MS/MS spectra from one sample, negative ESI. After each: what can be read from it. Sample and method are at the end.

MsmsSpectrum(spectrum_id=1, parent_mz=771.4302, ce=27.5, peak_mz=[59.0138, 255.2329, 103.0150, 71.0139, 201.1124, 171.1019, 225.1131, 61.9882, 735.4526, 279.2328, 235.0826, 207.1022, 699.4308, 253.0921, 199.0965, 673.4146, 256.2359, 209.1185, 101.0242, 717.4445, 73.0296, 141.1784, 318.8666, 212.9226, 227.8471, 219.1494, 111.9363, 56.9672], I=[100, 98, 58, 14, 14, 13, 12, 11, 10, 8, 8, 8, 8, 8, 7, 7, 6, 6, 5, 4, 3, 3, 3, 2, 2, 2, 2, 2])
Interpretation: Mass differences fit HCl to 735.4526. Small ions: 71.0139 C3H3O2-, 59.0138 C2H3O2-. No confident formula. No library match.

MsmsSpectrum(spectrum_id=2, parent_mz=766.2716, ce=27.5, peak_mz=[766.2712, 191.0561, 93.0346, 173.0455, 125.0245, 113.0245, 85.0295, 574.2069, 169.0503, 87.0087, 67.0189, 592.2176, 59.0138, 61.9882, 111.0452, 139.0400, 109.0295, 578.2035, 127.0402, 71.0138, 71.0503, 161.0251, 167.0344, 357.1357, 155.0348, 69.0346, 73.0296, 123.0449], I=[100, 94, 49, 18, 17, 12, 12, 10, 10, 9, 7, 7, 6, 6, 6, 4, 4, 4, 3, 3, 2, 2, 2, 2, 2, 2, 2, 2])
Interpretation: Small ions: 125.0245 C6H5O3-, 113.0245 C5H5O3-, 111.0452 C6H7O2-, 93.0346 C6H5O-, 87.0087 C3H3O3-, 85.0295 C4H5O2-, 67.0189 C4H3O-, 59.0138 C2H3O2-. Possible markers: 93.0346 (phenolate). No confident formula. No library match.

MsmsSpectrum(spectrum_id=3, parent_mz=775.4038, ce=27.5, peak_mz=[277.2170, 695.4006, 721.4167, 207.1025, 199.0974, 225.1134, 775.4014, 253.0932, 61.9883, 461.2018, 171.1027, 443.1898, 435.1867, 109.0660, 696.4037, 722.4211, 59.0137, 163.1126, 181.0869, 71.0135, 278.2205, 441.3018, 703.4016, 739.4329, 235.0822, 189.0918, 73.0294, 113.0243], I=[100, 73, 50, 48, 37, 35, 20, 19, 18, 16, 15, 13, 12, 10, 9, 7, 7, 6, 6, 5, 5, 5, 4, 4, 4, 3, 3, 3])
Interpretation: Small ions: 171.1027 C9H15O3-, 163.1126 C11H15O-, 109.0660 C7H9O-, 71.0135 C3H3O2-, 59.0137 C2H3O2-. No confident formula. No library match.

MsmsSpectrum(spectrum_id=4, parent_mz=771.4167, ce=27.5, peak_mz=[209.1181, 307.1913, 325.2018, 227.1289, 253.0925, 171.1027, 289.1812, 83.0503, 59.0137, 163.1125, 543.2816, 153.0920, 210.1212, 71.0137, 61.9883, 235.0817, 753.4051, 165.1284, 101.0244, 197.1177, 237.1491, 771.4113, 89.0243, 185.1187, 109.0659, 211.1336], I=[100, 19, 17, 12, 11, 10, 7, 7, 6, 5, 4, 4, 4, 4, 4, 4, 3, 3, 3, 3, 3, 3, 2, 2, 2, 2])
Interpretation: Small ions: 171.1027 C9H15O3-, 83.0503 C5H7O-, 59.0137 C2H3O2-. No confident formula. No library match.

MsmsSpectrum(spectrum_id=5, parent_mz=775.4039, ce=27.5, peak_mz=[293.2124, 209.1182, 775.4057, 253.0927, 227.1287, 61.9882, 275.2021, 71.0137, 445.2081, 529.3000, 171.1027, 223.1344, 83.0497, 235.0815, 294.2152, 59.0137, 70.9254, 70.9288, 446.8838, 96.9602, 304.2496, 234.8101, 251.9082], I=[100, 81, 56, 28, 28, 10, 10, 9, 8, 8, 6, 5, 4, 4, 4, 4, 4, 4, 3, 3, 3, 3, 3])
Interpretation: Small ions: 171.1027 C9H15O3-, 71.0137 C3H3O2-. No confident formula. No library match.

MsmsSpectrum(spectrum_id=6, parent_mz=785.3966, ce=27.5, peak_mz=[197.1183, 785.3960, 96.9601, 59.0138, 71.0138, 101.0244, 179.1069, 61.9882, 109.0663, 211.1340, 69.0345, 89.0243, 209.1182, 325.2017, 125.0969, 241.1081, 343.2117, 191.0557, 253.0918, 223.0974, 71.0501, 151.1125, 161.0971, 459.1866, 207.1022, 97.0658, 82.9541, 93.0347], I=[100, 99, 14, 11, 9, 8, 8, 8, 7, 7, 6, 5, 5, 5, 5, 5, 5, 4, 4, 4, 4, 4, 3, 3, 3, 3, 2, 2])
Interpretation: Small ions: 109.0663 C7H9O-, 101.0244 C4H5O3-, 89.0243 C3H5O3-, 71.0138 C3H3O2-, 69.0345 C4H5O-, 59.0138 C2H3O2-. No confident formula. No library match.

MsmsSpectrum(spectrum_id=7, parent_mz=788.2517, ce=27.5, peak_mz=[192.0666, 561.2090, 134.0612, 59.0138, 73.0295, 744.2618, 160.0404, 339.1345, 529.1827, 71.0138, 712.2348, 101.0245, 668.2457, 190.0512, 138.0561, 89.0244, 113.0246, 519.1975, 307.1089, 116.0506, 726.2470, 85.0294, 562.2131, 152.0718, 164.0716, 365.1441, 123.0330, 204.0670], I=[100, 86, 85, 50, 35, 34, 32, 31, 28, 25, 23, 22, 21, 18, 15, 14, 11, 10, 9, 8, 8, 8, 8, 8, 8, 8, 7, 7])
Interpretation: Mass differences fit CO2 to 744.2618. Small ions: 152.0718 C8H10NO2-, 138.0561 C7H8NO2-, 116.0506 C8H6N-, 113.0246 C5H5O3-, 101.0245 C4H5O3-, 89.0244 C3H5O3-, 85.0294 C4H5O2-, 73.0295 C3H5O2-, 71.0138 C3H3O2-, 59.0138 C2H3O2-. No confident formula. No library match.

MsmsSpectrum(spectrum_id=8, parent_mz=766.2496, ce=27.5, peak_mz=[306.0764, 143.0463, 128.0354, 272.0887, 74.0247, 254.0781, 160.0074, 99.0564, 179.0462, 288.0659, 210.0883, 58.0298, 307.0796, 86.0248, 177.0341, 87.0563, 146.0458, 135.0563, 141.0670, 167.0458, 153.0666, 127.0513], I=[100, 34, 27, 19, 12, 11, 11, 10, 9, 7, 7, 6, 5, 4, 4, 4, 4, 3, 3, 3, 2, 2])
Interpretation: Small ions: 143.0463 C5H7N2O3-, 128.0354 C5H6NO3-, 99.0564 C4H7N2O-, 74.0247 C2H4NO2-, 58.0298 C2H4NO-. No confident formula. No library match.

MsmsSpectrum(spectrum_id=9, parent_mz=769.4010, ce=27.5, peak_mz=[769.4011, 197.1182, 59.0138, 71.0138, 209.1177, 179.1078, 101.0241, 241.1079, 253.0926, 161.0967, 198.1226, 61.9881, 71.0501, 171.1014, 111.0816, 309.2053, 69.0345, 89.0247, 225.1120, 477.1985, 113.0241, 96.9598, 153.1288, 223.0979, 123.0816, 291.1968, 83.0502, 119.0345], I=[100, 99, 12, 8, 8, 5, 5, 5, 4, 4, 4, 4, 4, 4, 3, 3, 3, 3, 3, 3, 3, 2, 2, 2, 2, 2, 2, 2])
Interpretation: Small ions: 71.0138 C3H3O2-, 59.0138 C2H3O2-. No confident formula. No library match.

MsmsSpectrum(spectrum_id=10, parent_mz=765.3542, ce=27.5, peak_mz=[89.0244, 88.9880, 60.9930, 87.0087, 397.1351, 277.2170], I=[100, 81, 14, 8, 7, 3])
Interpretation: Small ions: 89.0244 C3H5O3-, 87.0087 C3H3O3-. Possible markers: 89.0244 (lactate). No confident formula. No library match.

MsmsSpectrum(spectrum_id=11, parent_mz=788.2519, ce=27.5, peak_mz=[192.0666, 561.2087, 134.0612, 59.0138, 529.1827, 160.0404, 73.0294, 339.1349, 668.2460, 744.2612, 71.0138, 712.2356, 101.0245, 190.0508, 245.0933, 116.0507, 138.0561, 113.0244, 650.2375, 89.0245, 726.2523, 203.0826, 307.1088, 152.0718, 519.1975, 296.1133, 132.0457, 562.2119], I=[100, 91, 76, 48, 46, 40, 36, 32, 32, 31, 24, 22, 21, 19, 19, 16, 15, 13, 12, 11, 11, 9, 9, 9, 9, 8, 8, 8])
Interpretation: Mass differences fit CO2 to 744.2612. Small ions: 152.0718 C8H10NO2-, 138.0561 C7H8NO2-, 116.0507 C8H6N-, 113.0244 C5H5O3-, 101.0245 C4H5O3-, 89.0245 C3H5O3-, 73.0294 C3H5O2-, 71.0138 C3H3O2-, 59.0138 C2H3O2-. No confident formula. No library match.

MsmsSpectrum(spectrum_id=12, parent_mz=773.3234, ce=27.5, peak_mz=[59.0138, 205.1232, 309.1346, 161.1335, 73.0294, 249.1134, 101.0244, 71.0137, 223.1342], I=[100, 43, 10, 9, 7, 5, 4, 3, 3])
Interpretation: Small ions: 161.1335 C12H17-, 73.0294 C3H5O2-, 59.0138 C2H3O2-. No confident formula. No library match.

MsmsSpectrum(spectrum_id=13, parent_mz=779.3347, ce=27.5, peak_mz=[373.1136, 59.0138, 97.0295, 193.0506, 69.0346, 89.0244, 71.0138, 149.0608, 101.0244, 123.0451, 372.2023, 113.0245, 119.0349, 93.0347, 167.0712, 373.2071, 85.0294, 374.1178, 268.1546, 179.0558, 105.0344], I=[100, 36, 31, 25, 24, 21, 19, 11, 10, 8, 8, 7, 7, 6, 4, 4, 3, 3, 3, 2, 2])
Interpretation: Small ions: 123.0451 C7H7O2-, 119.0349 C4H7O4-, 113.0245 C5H5O3-, 101.0244 C4H5O3-, 97.0295 C5H5O2-, 93.0347 C6H5O-, 89.0244 C3H5O3-, 71.0138 C3H3O2-, 69.0346 C4H5O-, 59.0138 C2H3O2-. Possible markers: 89.0244 (lactate). No confident formula. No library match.

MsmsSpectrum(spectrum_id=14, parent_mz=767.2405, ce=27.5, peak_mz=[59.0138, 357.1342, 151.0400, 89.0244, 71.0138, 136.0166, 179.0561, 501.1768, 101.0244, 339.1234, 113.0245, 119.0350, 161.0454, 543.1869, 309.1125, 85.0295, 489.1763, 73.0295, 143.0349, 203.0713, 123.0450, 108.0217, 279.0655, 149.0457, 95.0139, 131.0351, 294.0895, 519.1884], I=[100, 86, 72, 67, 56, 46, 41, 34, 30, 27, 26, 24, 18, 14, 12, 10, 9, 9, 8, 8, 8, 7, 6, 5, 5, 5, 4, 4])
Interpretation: Ion C35H43O19-, likely [M-H]- of C35H44O19; structure open. Confidence 0.81.
Peaks:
  59.0138 = C2H3O2-
  71.0138 = C3H3O2-
  73.0295 = C3H5O2-
  85.0295 = C4H5O2-
  89.0244 = C3H5O3-
  95.0139 = C5H3O2-
  101.0244 = C4H5O3-
  113.0245 = C5H5O3-
  119.0350 = C4H7O4-
  123.0450 = C7H7O2-
  131.0351 = C5H7O4-
  136.0166 = C7H4O3-•
  143.0349 = C6H7O4-
  149.0457 = C5H9O5-
  151.0400 = C8H7O3-
  161.0454 = C6H9O5-
  179.0561 = C6H11O6-
  203.0713 = C12H11O3-
  279.0655 = C17H11O4-
  309.1125 = C19H17O4-
  339.1234 = C20H19O5-
  357.1342 = C20H21O6-
  489.1763 = C25H29O10-
  501.1768 = C26H29O10-
  519.1884 = C26H31O11-
  543.1869 = C28H31O11-

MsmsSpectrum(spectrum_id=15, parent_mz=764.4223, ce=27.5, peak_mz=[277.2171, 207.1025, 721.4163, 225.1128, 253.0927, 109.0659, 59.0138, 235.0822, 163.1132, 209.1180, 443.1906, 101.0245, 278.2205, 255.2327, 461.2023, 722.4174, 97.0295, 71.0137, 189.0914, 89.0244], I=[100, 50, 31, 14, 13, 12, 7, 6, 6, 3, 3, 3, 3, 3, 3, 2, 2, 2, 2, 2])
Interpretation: Mass differences fit HNCO to 721.4163. Small ions: 163.1132 C11H15O-, 109.0659 C7H9O-, 59.0138 C2H3O2-. No confident formula. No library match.

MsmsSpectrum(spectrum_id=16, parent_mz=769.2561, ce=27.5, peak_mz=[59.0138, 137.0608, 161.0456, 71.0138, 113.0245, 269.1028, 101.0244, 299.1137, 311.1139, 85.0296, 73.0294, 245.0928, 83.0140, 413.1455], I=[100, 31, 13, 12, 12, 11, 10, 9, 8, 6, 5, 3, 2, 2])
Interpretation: Tentative composition C35H45O19-. Confidence 0.65.
Peaks:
  59.0138 = C2H3O2-
  71.0138 = C3H3O2-
  73.0294 = C3H5O2-
  85.0296 = C4H5O2-
  101.0244 = C4H5O3-
  113.0245 = C5H5O3-
  137.0608 = C8H9O2-
  161.0456 = C6H9O5-
  269.1028 = C13H17O6-
  299.1137 = C14H19O7-
  311.1139 = C15H19O7-

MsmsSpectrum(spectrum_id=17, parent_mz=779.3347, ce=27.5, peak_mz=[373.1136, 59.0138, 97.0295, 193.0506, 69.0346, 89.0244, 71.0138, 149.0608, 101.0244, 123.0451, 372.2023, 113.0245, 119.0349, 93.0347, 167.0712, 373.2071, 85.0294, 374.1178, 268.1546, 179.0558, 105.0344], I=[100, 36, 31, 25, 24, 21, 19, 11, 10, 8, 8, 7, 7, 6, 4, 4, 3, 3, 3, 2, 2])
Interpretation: Small ions: 123.0451 C7H7O2-, 119.0349 C4H7O4-, 113.0245 C5H5O3-, 101.0244 C4H5O3-, 97.0295 C5H5O2-, 93.0347 C6H5O-, 89.0244 C3H5O3-, 71.0138 C3H3O2-, 69.0346 C4H5O-, 59.0138 C2H3O2-. Possible markers: 89.0244 (lactate). No confident formula. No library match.

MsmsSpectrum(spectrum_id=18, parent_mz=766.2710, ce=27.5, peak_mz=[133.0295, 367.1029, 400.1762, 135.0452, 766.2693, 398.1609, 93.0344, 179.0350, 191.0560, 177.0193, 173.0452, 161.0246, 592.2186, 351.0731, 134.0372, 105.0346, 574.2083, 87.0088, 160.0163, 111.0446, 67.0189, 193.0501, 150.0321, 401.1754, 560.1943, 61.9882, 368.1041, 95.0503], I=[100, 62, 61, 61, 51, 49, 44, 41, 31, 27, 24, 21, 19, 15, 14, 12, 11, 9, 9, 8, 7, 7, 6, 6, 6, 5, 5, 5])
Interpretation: Small ions: 93.0344 C6H5O-, 87.0088 C3H3O3-, 67.0189 C4H3O-. Possible markers: 93.0344 (phenolate). No confident formula. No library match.

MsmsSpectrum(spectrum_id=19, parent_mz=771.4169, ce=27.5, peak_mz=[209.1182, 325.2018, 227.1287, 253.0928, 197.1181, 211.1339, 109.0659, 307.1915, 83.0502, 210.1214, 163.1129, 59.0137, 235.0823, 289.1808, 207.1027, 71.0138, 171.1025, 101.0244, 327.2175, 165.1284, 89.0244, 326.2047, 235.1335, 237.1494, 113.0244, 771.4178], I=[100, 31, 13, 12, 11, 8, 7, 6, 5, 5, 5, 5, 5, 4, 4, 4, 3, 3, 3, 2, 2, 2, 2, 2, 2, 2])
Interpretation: Small ions: 109.0659 C7H9O-, 83.0502 C5H7O-. No confident formula. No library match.

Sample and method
Source given for the study: Stemona japonica
Mass spectrometer: Q Exactive
Dataset: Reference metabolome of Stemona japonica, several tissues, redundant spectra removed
